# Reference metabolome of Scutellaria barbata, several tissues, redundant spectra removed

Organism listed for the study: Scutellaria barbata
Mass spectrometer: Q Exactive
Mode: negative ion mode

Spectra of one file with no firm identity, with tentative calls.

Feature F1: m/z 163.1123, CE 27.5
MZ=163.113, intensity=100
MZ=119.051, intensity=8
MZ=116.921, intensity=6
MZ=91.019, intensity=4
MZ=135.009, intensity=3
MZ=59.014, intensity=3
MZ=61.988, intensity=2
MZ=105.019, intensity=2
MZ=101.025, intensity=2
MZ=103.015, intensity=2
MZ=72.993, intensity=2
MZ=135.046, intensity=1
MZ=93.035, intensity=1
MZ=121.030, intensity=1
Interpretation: Low-mass fragments fit 93.035 C6H5O-. Commonly read as 93.035 (phenolate), though other structures fit.

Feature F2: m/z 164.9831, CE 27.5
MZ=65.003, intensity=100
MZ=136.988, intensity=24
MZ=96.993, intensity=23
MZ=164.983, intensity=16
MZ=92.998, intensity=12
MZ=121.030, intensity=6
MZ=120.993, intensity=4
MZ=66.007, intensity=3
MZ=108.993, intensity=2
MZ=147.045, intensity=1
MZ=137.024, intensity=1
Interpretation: C7HO5-; most likely C7H2O5 as [M-H]-. No structure assigned.

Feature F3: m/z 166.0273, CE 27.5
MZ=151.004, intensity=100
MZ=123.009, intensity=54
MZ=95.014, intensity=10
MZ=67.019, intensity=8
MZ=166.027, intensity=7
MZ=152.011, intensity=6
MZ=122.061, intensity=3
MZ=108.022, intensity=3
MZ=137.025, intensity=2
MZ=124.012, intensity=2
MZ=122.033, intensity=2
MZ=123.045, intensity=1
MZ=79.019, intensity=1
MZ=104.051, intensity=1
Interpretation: Candidate ion formulas, none certain: C4H9NO4P- (score 0.78, explains 75%). If right, neutral C4H10NO4P, [M-H]-. Low-mass fragments fit 67.019 C4H3O-.

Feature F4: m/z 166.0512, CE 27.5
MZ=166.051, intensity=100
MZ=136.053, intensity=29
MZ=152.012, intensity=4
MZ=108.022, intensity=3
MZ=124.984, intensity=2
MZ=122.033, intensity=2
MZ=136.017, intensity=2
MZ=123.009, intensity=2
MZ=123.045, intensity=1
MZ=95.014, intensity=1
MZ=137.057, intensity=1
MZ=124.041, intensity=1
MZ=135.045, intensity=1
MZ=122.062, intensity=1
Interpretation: Main product ions: 123.045 C7H7O2-, 95.014 C5H3O2-. C8H8NO3-; most likely C8H9NO3 as [M-H]-. No structure assigned.

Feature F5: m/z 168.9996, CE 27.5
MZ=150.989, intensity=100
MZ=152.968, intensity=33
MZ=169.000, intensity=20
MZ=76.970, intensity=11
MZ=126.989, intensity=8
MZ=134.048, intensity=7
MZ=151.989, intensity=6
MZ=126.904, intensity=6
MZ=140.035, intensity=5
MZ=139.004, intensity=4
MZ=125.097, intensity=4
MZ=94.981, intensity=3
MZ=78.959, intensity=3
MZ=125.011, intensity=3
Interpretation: Candidate ion formulas, none certain: C4H9O3S2- (score 0.67, explains 56%). If right, neutral C4H10O3S2, [M-H]-. Neutral losses: H2O to 150.989.

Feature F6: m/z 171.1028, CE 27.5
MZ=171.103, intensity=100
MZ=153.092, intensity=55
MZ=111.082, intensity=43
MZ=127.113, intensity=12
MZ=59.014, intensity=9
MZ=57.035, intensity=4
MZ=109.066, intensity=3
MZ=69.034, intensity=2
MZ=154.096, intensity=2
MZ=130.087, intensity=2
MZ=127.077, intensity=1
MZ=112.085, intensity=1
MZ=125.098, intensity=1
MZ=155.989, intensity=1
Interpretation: Best ion formula, uncertain: C9H15O3-. The call may need more than this one scan.

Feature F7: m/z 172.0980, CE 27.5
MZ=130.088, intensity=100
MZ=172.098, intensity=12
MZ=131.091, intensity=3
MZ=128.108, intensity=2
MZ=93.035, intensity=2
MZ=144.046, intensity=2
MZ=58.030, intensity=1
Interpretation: Tentatively N-acetyl-l-leucine, CC(=O)NC(CC(C)C)C(=O)O or a related isomer (C8H15NO3, [M-H]-). Likely class: Carboxylic acids and derivatives.
Ranked candidates for C8H15NO3 [M-H]-: 52% N-acetyl-l-leucine, CC(=O)NC(CC(C)C)C(=O)O | 19% N-Acetyl-allo-isoleucine, CCC(C)C(NC(C)=O)C(=O)O | 29% none of these

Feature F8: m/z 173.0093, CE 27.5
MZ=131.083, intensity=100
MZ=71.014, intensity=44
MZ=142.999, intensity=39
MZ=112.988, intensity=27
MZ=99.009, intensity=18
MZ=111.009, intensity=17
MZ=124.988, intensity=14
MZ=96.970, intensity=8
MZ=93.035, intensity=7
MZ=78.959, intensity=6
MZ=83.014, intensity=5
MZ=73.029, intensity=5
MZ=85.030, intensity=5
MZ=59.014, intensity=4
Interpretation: Fragments: 142.999 C5H3O5-, 112.988 C4HO4-, 71.014 C3H3O2-. The ion is C6H5O6-.

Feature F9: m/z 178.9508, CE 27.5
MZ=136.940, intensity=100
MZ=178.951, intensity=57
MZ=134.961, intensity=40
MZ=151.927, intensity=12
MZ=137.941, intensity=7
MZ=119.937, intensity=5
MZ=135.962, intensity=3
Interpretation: Reads as inorganic or metal-containing ion.

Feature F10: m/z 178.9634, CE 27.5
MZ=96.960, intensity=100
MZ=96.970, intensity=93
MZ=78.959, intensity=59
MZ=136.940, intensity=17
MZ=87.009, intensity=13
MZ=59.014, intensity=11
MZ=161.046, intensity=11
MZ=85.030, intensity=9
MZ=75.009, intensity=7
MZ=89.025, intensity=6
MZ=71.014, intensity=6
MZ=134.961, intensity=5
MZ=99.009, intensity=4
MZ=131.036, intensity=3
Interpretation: Reads as inorganic or metal-containing ion.

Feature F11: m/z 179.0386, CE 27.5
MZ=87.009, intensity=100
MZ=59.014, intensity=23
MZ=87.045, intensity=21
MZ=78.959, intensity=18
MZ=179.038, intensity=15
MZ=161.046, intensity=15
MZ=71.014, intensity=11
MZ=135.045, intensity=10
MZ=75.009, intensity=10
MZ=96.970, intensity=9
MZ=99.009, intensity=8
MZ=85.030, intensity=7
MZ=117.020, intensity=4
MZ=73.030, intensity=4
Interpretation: C6H11O4S-; most likely C6H12O4S as [M-H]-. No structure assigned.
Ranked candidates for C6H12O4S [M-H]-: 43% 1,3,4-trihydroxy-5-methylsulfanylpentan-2-one, CSCC(O)C(O)C(=O)CO | 14% S5-methyl-5-thio-ribose, CSCC1OC(O)C(O)C1O | 6% 6-methylthiane-2,3,4,5-tetrol, CC1SC(O)C(O)C(O)C1O | 4% 5-methylsulfanylcyclopentane-1,2,3,4-tetrol, CSC1C(O)C(O)C(O)C1O | 4% 2-(hydroxymethyl)-5-methylsulfanyloxolane-3,4-diol, CSC1OC(CO)C(O)C1O | 29% none of these

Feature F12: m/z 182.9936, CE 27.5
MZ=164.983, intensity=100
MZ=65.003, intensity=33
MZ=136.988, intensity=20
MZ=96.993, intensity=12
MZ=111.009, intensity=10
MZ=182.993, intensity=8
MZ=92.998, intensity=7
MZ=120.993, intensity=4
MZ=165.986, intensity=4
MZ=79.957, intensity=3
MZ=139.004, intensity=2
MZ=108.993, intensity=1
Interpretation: Main product ions: 96.993 C4HO3-, 65.003 C4HO-. The ion is C7H3O6-.

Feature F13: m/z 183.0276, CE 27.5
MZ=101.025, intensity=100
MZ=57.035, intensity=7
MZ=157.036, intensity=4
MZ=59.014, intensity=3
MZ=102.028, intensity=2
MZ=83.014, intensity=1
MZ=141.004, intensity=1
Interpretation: Low-mass fragments fit 101.025 C4H5O3-, 57.035 C3H5O-.

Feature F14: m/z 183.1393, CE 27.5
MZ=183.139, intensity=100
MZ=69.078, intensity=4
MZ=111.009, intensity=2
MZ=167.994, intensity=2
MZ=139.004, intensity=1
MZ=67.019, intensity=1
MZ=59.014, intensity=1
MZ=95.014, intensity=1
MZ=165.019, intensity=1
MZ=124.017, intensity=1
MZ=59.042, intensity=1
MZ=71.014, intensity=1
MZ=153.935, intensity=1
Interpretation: C11H19O2-; most likely C11H20O2 as [M-H]-. No structure assigned.

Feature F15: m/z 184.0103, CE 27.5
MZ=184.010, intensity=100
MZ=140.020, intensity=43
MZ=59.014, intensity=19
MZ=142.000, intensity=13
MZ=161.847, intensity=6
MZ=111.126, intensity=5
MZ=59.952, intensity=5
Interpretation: Neutral losses: C2H2O to 142.000, CO2 to 140.020.

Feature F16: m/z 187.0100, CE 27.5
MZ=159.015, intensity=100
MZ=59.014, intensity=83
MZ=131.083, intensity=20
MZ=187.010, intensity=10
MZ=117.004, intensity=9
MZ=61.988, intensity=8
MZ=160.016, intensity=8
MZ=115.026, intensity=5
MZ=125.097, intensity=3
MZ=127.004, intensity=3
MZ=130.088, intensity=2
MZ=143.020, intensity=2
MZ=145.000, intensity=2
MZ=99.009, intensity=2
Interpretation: Neutral losses: CO to 159.015.

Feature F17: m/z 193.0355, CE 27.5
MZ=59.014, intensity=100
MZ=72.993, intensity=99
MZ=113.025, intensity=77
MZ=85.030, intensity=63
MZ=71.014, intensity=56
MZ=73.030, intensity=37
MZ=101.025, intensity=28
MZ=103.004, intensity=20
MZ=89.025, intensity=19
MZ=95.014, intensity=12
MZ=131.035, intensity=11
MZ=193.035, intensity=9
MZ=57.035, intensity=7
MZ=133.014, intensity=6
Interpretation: Tentatively 2,3,4,5-tetrahydroxy-6-oxohexanoic acid, O=CC(O)C(O)C(O)C(O)C(=O)O or a related isomer (C6H10O7, [M-H]-). Likely class: Organooxygen compounds.
Ranked candidates for C6H10O7 [M-H]-: 63% 2,3,4,5-tetrahydroxy-6-oxohexanoic acid, O=CC(O)C(O)C(O)C(O)C(=O)O | 15% Glucuronic acid, O=C(O)C1OC(O)C(O)C(O)C1O | 4% 2,3,4-trihydroxy-3-(hydroxymethyl)-5-oxopentanoic acid, O=CC(O)C(O)(CO)C(O)C(=O)O | 18% none of these

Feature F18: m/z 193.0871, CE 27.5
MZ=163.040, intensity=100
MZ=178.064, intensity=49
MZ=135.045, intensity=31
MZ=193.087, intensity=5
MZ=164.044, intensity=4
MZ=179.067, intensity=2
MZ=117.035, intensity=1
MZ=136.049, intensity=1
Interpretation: Main product ions: 163.040 C9H7O3-, 135.045 C8H7O2-. Tentatively Methoxyeugenol, C=CCc1cc(OC)c(O)c(OC)c1 (C11H14O3, [M-H]-). Likely class: Phenols.
Ranked candidates for C11H14O3 [M-H]-: 64% Methoxyeugenol, C=CCc1cc(OC)c(O)c(OC)c1 | 4% COc1c(C(C)C)ccc(O)cc1=O | 32% none of these

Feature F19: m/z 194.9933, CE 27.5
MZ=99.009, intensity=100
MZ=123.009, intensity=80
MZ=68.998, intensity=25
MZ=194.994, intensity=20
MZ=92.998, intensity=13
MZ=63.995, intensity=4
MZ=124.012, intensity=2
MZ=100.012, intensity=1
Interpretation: The ion is C8H3O6-.

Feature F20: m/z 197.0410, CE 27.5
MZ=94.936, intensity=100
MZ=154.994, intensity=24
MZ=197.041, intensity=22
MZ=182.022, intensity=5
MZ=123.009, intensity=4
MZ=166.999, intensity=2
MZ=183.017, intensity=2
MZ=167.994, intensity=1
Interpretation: C6H14O3PS-; most likely C6H15O3PS as [M-H]-. No structure assigned.
Ranked candidates for C6H15O3PS [M-H]-: 20% CCCOP(O)(=S)OCCC | 80% none of these

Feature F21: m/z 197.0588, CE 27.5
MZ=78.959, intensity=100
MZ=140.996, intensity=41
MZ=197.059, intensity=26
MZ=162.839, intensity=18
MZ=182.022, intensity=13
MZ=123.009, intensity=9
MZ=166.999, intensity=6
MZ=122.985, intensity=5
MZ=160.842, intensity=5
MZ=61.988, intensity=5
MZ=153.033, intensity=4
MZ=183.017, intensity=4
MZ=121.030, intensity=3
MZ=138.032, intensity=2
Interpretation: Best ion formula, uncertain: C6H14O5P-.

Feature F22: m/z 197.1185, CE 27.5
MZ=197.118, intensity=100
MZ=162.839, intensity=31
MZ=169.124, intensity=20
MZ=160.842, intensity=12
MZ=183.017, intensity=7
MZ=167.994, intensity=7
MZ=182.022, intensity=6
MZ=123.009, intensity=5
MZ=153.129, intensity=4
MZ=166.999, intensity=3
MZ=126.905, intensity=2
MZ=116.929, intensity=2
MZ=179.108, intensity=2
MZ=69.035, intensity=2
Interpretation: The ion is C11H17O3-.

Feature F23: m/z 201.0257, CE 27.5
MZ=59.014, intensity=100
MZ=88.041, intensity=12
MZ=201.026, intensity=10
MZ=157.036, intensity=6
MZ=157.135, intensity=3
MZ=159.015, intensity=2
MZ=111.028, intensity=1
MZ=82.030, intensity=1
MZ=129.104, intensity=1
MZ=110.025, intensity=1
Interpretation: Unassigned.

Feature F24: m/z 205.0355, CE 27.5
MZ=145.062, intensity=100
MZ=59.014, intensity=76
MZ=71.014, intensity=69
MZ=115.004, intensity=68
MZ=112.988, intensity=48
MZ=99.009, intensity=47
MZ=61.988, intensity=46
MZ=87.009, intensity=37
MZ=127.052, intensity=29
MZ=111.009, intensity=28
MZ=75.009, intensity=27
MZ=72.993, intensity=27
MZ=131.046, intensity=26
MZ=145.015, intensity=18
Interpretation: Assigned ions: 115.004 C4H3O4-, 112.988 C4HO4-, 71.014 C3H3O2-, 59.014 C2H3O2-. The ion is C7H9O7-.

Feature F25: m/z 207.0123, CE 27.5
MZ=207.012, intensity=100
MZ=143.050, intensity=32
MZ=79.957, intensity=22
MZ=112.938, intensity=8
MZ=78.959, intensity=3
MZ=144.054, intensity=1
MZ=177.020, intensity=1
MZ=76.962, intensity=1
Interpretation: Tentatively 2-Naphthalenesulfonic acid, O=S(=O)(O)c1ccc2ccccc2c1 (C10H8O3S, [M-H]-).
Ranked candidates for C10H8O3S [M-H]-: 58% 2-Naphthalenesulfonic acid, O=S(=O)(O)c1ccc2ccccc2c1 | 20% 1-naphthalenesulfonate, O=S(=O)(O)c1cccc2ccccc12 | 22% none of these

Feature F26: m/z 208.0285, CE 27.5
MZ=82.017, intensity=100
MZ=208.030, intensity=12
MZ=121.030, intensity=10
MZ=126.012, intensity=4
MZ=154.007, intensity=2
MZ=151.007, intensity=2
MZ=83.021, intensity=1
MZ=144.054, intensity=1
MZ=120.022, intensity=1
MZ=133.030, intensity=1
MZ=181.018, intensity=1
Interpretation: Best ion formula, uncertain: C9H7ClN3O-.

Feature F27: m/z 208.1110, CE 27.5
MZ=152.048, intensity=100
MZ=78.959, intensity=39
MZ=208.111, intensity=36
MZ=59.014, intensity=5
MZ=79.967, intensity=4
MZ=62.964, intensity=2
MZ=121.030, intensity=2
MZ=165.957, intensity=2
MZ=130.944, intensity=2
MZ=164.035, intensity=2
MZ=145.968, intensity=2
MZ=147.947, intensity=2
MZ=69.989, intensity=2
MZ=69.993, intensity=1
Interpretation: Fragments: 152.048 C4H11NO3P-, 78.959 O3P-. C8H19NO3P-; most likely C8H20NO3P as [M-H]-. No structure assigned.
Ranked candidates for C8H20NO3P [M-H]-: 6% N-butan-2-yl-butoxyphosphonamidic acid, CCCCOP(=O)(O)NC(C)CC | 5% 1-[amino(butoxy)phosphoryl]oxybutane, CCCCOP(N)(=O)OCCCC | 4% butoxy-N-(2-methylpropyl)phosphonamidic acid, CCCCOP(=O)(O)NCC(C)C | 85% none of these

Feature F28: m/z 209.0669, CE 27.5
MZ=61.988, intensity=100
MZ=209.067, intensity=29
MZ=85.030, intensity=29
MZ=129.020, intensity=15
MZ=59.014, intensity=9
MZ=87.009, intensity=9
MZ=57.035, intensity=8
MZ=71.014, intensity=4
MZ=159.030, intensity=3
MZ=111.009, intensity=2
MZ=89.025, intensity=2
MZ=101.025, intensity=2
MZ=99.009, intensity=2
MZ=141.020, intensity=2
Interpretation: Main product ions: 129.020 C5H5O4-, 85.030 C4H5O2-, 59.014 C2H3O2-. Best ion formula, uncertain: C7H13O7-. Some main peaks are unassigned, so the spectrum may be mixed.

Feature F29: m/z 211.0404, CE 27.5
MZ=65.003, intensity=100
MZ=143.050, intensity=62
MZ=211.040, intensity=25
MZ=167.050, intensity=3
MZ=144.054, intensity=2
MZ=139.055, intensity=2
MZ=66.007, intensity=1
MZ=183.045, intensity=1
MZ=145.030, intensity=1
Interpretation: C13H7O3-; most likely C13H8O3 as [M-H]-. No structure assigned.
Ranked candidates for C13H8O3 [M-H]-: 16% benzo[h][1,5]benzodioxepin-4-one, O=C1C=COc2cc3ccccc3cc2O1 | 7% 5-(2-phenylethynyl)furan-2-carboxylic acid, O=C(O)c1ccc(C#Cc2ccccc2)o1 | 3% 5-hydroxycyclopenta[b]naphthalene-1,3-dione, O=C1CC(=O)c2cc3c(O)cccc3cc21 | 74% none of these
